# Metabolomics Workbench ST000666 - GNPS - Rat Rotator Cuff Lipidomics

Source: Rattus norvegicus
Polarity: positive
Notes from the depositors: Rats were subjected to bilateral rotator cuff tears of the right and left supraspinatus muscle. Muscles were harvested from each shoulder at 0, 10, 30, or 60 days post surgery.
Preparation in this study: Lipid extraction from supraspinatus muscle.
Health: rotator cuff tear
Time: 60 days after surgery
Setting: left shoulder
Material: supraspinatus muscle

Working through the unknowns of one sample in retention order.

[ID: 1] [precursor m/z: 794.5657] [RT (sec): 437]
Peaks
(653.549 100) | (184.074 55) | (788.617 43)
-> The ion is C45H81NO8P+.

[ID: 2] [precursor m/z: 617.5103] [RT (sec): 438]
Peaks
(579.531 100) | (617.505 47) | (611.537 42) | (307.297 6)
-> Reads as inorganic or metal-containing ion. Confidence 0.80.

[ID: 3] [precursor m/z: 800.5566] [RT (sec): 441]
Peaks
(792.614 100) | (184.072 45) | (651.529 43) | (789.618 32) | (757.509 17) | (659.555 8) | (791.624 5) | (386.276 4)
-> Best ion formula, uncertain: C47H79NO7P+. A better scan would help confirm this.

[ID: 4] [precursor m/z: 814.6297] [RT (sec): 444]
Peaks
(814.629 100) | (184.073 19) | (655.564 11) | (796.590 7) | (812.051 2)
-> Main product ions: 655.564 C43H75O4+, 184.073 C5H15NO4P+. Ion C46H89NO8P+, likely [M+H]+ of C46H88NO8P; structure open. Confidence 0.82.

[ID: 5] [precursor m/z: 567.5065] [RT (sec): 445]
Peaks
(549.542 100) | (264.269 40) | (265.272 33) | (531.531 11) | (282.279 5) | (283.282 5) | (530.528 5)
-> Fragments: 282.279 C18H36NO+, 264.269 C18H34N+. Best ion formula, uncertain: C34H67N2O4+. Some main peaks are unassigned, so the spectrum may be mixed.

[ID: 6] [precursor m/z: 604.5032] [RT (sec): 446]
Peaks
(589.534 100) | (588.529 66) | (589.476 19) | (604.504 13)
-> Best ion formula, uncertain: C36H71KNO3+. This ion alone may not settle the call. Some main peaks are unassigned, so the spectrum may be mixed.

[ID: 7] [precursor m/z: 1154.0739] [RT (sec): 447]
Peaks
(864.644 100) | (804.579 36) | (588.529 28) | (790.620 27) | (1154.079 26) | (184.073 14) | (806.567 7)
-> Best ion formula, uncertain: C72H142N2NaO6+. This ion alone may not settle the call. Some main peaks are unassigned, so the spectrum may be mixed.

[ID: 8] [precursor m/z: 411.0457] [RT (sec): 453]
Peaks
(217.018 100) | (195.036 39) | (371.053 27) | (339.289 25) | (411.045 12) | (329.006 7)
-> Tentative formulas, best first: C11H17N4O9P2+ 0.15.

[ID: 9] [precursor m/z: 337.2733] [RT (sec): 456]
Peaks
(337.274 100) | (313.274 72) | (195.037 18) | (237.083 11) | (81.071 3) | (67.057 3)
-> Best ion formula, uncertain: C21H37O3+. May be an in-source fragment.

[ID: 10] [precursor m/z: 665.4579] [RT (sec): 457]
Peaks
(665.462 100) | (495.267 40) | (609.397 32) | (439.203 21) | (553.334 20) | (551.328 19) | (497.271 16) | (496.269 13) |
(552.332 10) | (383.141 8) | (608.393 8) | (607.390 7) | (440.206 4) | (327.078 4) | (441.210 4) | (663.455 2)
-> Best ion formula, uncertain: C42H64O4P+. The selected precursor is its M+2 isotope peak.

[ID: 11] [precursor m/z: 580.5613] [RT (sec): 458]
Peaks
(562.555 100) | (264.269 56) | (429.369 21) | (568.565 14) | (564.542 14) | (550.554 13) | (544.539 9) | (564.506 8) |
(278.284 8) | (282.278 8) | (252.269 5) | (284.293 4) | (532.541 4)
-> Main product ions: 562.555 C37H72NO2+, 550.554 C36H72NO2+, 264.269 C18H34N+. A weak lead: Cer 37:1;O2, C37H73NO3, [M+H]+. Confidence 0.67.

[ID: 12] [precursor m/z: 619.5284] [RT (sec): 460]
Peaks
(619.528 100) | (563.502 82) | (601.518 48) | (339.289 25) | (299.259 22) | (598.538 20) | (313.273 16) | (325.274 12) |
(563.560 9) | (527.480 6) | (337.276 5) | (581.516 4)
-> Fragments: 601.518 C39H69O4+, 563.502 C36H67O4+. Best ion formula, uncertain: C39H71O5+. Confidence 0.88.

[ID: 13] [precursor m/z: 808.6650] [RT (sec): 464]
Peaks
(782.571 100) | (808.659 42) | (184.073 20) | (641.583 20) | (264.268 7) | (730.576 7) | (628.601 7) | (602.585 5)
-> Best ion formula, uncertain: C46H91NNaO8+. A better scan would help confirm this.

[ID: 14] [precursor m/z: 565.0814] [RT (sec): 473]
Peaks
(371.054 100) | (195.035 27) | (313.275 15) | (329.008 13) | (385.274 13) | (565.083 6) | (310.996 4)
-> Tentative formulas, best first: C16H27N2O16P2+ 0.09.

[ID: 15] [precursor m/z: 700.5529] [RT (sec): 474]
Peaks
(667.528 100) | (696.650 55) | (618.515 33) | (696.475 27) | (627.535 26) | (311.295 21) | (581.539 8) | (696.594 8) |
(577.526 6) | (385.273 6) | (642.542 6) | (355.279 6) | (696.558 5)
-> Best ion formula, uncertain: C43H74NO6+. A better scan would help confirm this.

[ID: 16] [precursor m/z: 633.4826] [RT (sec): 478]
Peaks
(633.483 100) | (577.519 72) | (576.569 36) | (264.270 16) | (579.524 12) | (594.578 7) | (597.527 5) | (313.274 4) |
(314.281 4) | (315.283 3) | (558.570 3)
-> Best ion formula, uncertain: C37H70KO5+.

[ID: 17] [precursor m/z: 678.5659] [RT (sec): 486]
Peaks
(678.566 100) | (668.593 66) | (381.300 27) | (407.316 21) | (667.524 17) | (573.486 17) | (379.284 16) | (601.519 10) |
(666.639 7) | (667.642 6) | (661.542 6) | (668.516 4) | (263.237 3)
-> The ion is C41H76NO6+. Class: Glycerolipids. A better scan would help confirm this. Confidence 0.94.

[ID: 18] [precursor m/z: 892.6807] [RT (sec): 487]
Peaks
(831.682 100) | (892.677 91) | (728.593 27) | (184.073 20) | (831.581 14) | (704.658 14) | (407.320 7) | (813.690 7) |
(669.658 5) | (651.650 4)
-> A weak lead: PC 44:5, C52H94NO8P, [M+H]+. A better scan would help confirm this. Confidence 0.66.

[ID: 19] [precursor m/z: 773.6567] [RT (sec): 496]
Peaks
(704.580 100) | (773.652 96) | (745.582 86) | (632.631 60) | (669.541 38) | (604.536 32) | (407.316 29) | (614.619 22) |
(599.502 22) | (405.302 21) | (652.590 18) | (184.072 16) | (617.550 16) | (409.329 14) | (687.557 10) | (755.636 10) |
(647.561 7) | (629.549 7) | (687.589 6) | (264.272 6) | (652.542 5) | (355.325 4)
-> Best ion formula, uncertain: C44H90N2O6P+. A better scan would help confirm this.

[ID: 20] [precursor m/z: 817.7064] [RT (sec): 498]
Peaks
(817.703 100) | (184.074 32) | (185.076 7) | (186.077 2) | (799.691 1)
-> A weak lead: SM 42:1;O2, C47H95N2O6P, [M+H]+. The selected precursor is its M+2 isotope peak. Confidence 0.70.

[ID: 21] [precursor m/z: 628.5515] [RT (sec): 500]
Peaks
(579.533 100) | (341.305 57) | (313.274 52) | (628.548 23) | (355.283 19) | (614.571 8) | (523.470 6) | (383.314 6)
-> Main product ions: 341.305 C21H41O3+, 313.274 C19H37O3+. The ion is C37H74NO6+. Class: Glycerolipids. Confidence 0.92.

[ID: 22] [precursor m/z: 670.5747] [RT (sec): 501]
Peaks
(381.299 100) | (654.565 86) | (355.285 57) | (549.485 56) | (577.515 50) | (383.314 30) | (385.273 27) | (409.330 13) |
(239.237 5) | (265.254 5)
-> Main product ions: 549.485 C35H65O4+, 381.299 C23H41O4+, 355.285 C21H39O4+. Best ion formula, uncertain: C43H76NO4+. Confidence 0.59.
